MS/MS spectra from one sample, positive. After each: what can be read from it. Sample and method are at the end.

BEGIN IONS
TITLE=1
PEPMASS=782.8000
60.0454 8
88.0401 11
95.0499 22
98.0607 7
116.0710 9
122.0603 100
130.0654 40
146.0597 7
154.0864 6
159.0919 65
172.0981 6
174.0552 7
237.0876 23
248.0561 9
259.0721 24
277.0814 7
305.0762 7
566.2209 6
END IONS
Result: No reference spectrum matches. No formula scored well. Small ions: 172.0981 C8H14NO3+, 159.0919 C10H11N2+, 130.0654 C9H8N+, 116.0710 C5H10NO2+, 98.0607 C5H8NO+, 95.0499 C6H7O+, 88.0401 C3H6NO2+, 60.0454 C2H6NO+. Retention time: 2785 s.

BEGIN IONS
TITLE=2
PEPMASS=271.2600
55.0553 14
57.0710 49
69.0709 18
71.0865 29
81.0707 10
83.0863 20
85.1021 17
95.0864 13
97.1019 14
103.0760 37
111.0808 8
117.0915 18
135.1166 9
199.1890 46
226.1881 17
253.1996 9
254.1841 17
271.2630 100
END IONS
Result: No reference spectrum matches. No formula scored well. Small ions: 71.0865 C5H11+, 69.0709 C5H9+, 57.0710 C4H9+, 55.0553 C4H7+. Retention time: 2669 s.

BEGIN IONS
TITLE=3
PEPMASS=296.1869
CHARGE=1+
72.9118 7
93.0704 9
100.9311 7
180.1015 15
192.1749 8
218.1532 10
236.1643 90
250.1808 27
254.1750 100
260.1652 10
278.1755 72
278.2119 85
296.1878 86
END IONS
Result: C16H26NO4+; most likely C16H25NO4 as [M+H]+. No structure assigned. Retention time: 2786 s.
Peak assignments: m/z 93.0704 C7H9+; m/z 180.1015 C10H14NO2+; m/z 192.1749 C13H22N+; m/z 236.1643 C14H22NO2+; m/z 250.1808 C15H24NO2+; m/z 254.1750 C14H24NO3+; m/z 260.1652 C16H22NO2+; m/z 278.1755 C16H24NO3+; m/z 296.1878 C16H26NO4+ precursor

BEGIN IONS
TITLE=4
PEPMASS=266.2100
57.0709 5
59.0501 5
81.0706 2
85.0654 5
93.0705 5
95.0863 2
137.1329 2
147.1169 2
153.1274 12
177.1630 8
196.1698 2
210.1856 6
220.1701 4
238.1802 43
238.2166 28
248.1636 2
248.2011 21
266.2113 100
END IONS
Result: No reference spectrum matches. No formula scored well. Small ions: 85.0654 C5H9O+, 59.0501 C3H7O+, 57.0709 C4H9+. Retention time: 2793 s.

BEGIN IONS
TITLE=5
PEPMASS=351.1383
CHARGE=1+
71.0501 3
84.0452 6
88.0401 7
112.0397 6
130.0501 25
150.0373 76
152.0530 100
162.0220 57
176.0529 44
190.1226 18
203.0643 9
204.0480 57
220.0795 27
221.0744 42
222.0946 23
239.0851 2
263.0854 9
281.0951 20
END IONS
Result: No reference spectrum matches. Ranked ion formulas (unconfirmed): C17H23N2O4S+ (100% of fragment height). Losses from the precursor: C5H7NO3 to 222.0946. Small ions: 130.0501 C5H8NO3+, 112.0397 C5H6NO2+, 88.0401 C3H6NO2+, 84.0452 C4H6NO+. Retention time: 2712 s.

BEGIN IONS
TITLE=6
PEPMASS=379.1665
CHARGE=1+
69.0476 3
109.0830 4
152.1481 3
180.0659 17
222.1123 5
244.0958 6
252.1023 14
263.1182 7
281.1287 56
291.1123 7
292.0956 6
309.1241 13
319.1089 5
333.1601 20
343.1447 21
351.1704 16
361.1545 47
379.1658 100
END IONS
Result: C22H23N2O4+; most likely C22H22N2O4 as [M+H]+. No structure assigned. Retention time: 2709 s.
Peak assignments: m/z 180.0659 C9H10NO3+; m/z 222.1123 C12H16NO3+; m/z 252.1023 C16H14NO2+; m/z 263.1182 C17H15N2O+; m/z 281.1287 C17H17N2O2+; m/z 291.1123 C18H15N2O2+; m/z 309.1241 C18H17N2O3+; m/z 319.1089 C19H15N2O3+; m/z 333.1601 C21H21N2O2+; m/z 343.1447 C22H19N2O2+; m/z 351.1704 C21H23N2O3+; m/z 361.1545 C22H21N2O3+; m/z 379.1658 C22H23N2O4+ precursor

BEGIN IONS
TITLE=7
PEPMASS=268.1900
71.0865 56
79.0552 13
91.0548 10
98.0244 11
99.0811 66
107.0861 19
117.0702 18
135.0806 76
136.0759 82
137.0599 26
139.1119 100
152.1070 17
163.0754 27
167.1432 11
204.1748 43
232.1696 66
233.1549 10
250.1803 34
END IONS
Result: C15H26NO3+; most likely C15H25NO3 as [M+H]+. No structure assigned. Retention time: 2777 s.
Peak assignments: m/z 71.0865 C5H11+; m/z 79.0552 C6H7+; m/z 91.0548 C7H7+; m/z 98.0244 C4H4NO2+; m/z 99.0811 C6H11O+; m/z 107.0861 C8H11+; m/z 117.0702 C9H9+; m/z 135.0806 C9H11O+; m/z 136.0759 C8H10NO+; m/z 137.0599 C8H9O2+; m/z 139.1119 C9H15O+; m/z 152.1070 C9H14NO+; m/z 167.1432 C11H19O+; m/z 204.1748 C14H22N+; m/z 232.1696 C15H22NO+; m/z 233.1549 C15H21O2+; m/z 250.1803 C15H24NO2+

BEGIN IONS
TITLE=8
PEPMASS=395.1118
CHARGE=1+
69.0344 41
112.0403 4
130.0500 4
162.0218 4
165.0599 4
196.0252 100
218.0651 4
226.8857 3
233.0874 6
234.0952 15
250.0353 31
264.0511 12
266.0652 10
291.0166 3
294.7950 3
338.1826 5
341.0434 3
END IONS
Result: C18H23N2O4S2+; most likely C18H22N2O4S2 as [M+H]+. No structure assigned. Retention time: 2734 s.
Peak assignments: m/z 69.0344 C4H5O+; m/z 130.0500 C5H8NO3+; m/z 196.0252 C9H10NS2+; m/z 234.0952 C13H16NOS+; m/z 250.0353 C12H12NOS2+; m/z 264.0511 C13H14NOS2+; m/z 266.0652 C16H12NOS+

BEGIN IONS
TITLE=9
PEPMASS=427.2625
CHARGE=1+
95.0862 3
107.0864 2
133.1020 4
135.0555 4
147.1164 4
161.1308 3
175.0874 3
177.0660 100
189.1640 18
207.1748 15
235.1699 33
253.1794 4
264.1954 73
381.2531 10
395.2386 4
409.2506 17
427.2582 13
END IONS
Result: Ion formula probably C25H35N2O4+. Retention time: 2746 s.
Peak assignments: m/z 177.0660 C9H9N2O2+; m/z 189.1640 C14H21+; m/z 207.1748 C14H23O+; m/z 235.1699 C15H23O2+; m/z 253.1794 C15H25O3+; m/z 264.1954 C16H26NO2+; m/z 381.2531 C24H33N2O2+; m/z 409.2506 C25H33N2O3+; m/z 427.2582 C25H35N2O4+ precursor

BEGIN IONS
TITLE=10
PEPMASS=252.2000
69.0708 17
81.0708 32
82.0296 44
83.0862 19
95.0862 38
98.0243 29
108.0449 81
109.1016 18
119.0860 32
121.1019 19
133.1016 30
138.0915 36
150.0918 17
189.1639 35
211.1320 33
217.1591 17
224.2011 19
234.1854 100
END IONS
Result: Ion formula probably C15H26NO2+. Retention time: 2730 s.
Peak assignments: m/z 69.0708 C5H9+; m/z 81.0708 C6H9+; m/z 82.0296 C4H4NO+; m/z 83.0862 C6H11+; m/z 95.0862 C7H11+; m/z 98.0243 C4H4NO2+; m/z 108.0449 C6H6NO+; m/z 109.1016 C8H13+; m/z 119.0860 C9H11+; m/z 121.1019 C9H13+; m/z 133.1016 C10H13+; m/z 138.0915 C8H12NO+; m/z 150.0918 C9H12NO+; m/z 189.1639 C14H21+; m/z 217.1591 C15H21O+; m/z 224.2011 C14H26NO+; m/z 234.1854 C15H24NO+

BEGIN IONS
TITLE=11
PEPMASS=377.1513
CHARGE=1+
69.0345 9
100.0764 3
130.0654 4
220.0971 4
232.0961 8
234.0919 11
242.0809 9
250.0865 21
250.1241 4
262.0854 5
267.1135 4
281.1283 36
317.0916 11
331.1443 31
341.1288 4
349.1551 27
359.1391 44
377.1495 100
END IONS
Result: C22H21N2O4+; most likely C22H20N2O4 as [M+H]+. No structure assigned. Retention time: 2728 s.
Peak assignments: m/z 69.0345 C4H5O+; m/z 100.0764 C5H10NO+; m/z 130.0654 C9H8N+; m/z 220.0971 C12H14NO3+; m/z 232.0961 C13H14NO3+; m/z 234.0919 C16H12NO+; m/z 242.0809 C14H12NO3+; m/z 250.0865 C16H12NO2+; m/z 250.1241 C17H16NO+; m/z 262.0854 C17H12NO2+; m/z 267.1135 C16H15N2O2+; m/z 281.1283 C17H17N2O2+; m/z 317.0916 C19H13N2O3+; m/z 331.1443 C21H19N2O2+; m/z 341.1288 C22H17N2O2+; m/z 349.1551 C21H21N2O3+; m/z 359.1391 C22H19N2O3+; m/z 377.1495 C22H21N2O4+ precursor

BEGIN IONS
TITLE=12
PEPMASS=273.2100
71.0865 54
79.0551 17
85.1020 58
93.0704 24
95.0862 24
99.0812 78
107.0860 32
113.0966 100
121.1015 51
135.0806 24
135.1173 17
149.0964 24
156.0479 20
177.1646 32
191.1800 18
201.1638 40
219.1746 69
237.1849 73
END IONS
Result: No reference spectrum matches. No formula scored well. Small ions: 95.0862 C7H11+, 85.1020 C6H13+, 71.0865 C5H11+. Retention time: 2745 s.

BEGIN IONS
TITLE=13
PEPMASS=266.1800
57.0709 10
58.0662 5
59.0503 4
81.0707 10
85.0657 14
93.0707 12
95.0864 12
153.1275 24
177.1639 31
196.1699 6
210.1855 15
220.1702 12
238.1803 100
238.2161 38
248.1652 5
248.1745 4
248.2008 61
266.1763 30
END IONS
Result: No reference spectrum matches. No formula scored well. Small ions: 58.0662 C3H8N+, 57.0709 C4H9+. Retention time: 2790 s.

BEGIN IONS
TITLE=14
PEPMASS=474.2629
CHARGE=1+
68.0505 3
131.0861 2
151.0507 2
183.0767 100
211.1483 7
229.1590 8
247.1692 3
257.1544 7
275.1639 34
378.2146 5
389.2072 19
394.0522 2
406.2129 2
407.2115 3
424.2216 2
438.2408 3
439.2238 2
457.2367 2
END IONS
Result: Ion formula probably C25H36N3O6+. Retention time: 2690 s.
Peak assignments: m/z 183.0767 C8H11N2O3+; m/z 211.1483 C16H19+; m/z 229.1590 C16H21O+; m/z 257.1544 C17H21O2+; m/z 275.1639 C17H23O3+; m/z 389.2072 C21H29N2O5+

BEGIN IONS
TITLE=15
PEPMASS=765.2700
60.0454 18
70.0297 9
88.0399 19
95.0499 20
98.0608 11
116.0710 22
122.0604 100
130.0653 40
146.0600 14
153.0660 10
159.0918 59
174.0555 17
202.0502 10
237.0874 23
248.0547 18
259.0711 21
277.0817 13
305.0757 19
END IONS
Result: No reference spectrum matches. No formula scored well. Small ions: 159.0918 C10H11N2+, 130.0653 C9H8N+, 116.0710 C5H10NO2+, 98.0608 C5H8NO+, 95.0499 C6H7O+, 88.0399 C3H6NO2+, 70.0297 C3H4NO+, 60.0454 C2H6NO+. Retention time: 2782 s.

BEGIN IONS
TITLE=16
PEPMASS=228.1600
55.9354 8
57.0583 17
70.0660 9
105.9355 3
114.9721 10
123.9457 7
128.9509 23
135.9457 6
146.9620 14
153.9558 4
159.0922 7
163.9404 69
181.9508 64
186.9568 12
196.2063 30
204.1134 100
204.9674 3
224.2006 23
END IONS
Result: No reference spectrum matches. No formula scored well. Small ions: 70.0660 C4H8N+. Retention time: 2787 s.

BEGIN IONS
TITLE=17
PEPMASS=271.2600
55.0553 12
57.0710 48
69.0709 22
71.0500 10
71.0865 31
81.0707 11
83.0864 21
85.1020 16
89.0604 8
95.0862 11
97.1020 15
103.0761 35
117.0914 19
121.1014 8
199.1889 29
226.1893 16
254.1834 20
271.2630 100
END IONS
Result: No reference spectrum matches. No formula scored well. Small ions: 71.0865 C5H11+, 71.0500 C4H7O+, 69.0709 C5H9+, 57.0710 C4H9+, 55.0553 C4H7+. Retention time: 2704 s.

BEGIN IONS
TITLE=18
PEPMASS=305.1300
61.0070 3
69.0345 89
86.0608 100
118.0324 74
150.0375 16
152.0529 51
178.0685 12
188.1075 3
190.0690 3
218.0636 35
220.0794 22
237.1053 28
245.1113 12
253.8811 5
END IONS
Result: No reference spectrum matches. No formula scored well. Small ions: 86.0608 C4H8NO+, 69.0345 C4H5O+. Retention time: 2753 s.

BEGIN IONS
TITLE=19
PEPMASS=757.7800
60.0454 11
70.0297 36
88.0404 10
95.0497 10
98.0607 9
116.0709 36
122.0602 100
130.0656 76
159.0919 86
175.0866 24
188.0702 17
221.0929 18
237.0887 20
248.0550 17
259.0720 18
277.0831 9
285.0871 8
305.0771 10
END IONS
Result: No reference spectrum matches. No formula scored well. Small ions: 159.0919 C10H11N2+, 130.0656 C9H8N+, 116.0709 C5H10NO2+, 98.0607 C5H8NO+, 95.0497 C6H7O+, 88.0404 C3H6NO2+, 70.0297 C3H4NO+, 60.0454 C2H6NO+. Retention time: 2735 s.

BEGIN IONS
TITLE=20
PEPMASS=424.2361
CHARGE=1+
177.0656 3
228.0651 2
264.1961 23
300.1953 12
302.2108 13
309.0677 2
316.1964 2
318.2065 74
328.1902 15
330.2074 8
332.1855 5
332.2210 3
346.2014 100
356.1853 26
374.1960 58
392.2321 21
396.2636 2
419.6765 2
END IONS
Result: C22H34NO7+; most likely C22H33NO7 as [M+H]+. No structure assigned. Retention time: 2800 s.
Peak assignments: m/z 264.1961 C16H26NO2+; m/z 300.1953 C19H26NO2+; m/z 302.2108 C19H28NO2+; m/z 318.2065 C19H28NO3+; m/z 328.1902 C20H26NO3+; m/z 330.2074 C20H28NO3+; m/z 332.1855 C19H26NO4+; m/z 346.2014 C20H28NO4+; m/z 356.1853 C21H26NO4+; m/z 374.1960 C21H28NO5+

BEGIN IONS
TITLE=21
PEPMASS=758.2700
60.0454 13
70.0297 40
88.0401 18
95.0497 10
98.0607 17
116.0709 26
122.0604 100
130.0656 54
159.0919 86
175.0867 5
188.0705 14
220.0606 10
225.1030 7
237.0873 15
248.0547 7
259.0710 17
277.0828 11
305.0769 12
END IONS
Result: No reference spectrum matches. No formula scored well. Small ions: 159.0919 C10H11N2+, 130.0656 C9H8N+, 116.0709 C5H10NO2+, 98.0607 C5H8NO+, 95.0497 C6H7O+, 88.0401 C3H6NO2+, 70.0297 C3H4NO+, 60.0454 C2H6NO+. Retention time: 2732 s.

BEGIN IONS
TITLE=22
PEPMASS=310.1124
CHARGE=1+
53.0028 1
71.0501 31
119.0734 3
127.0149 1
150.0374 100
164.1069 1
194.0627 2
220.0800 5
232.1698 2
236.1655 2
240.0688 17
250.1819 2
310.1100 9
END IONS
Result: Ion formula probably C15H20NO4S+. Retention time: 2680 s.
Peak assignments: m/z 71.0501 C4H7O+; m/z 150.0374 C8H8NS+; m/z 220.0800 C12H14NOS+; m/z 240.0688 C11H14NO3S+; m/z 310.1100 C15H20NO4S+ precursor

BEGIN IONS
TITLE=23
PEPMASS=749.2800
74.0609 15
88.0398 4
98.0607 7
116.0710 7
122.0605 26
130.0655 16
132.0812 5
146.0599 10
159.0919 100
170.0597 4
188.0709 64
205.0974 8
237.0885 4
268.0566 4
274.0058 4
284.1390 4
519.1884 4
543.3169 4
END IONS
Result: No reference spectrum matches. Ranked ion formulas (unconfirmed): C35H45N2O16+ (91% of fragment height). Small ions: 159.0919 C10H11N2+, 132.0812 C9H10N+, 130.0655 C9H8N+, 122.0605 C7H8NO+, 116.0710 C5H10NO2+, 98.0607 C5H8NO+, 74.0609 C3H8NO+. Retention time: 2783 s.

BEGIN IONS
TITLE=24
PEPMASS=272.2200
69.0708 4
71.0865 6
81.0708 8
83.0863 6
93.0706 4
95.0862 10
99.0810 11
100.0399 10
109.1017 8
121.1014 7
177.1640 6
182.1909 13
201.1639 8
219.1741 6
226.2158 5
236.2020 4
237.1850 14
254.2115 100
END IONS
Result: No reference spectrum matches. No formula scored well. Small ions: 71.0865 C5H11+. Retention time: 2689 s.

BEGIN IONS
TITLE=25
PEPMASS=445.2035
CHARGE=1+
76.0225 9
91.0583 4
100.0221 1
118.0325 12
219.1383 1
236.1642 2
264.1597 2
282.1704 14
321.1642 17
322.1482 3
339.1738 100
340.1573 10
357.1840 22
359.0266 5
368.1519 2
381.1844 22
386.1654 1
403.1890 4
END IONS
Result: Ion formula probably C20H33N2O7S+. Retention time: 2679 s.
Peak assignments: m/z 76.0225 C2H6NS+; m/z 118.0325 C4H8NOS+; m/z 282.1704 C15H24NO4+; m/z 321.1642 C17H25N2O2S+; m/z 339.1738 C17H27N2O3S+; m/z 340.1573 C17H26NO4S+; m/z 357.1840 C17H29N2O4S+; m/z 381.1844 C19H29N2O4S+; m/z 403.1890 C18H31N2O6S+

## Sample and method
Source: Streptomyces coelicolor
Instrument: Diones UltiMate 3000
Preparation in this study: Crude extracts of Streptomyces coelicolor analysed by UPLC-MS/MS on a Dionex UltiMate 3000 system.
Title: Streptomyces data August 2019
Repository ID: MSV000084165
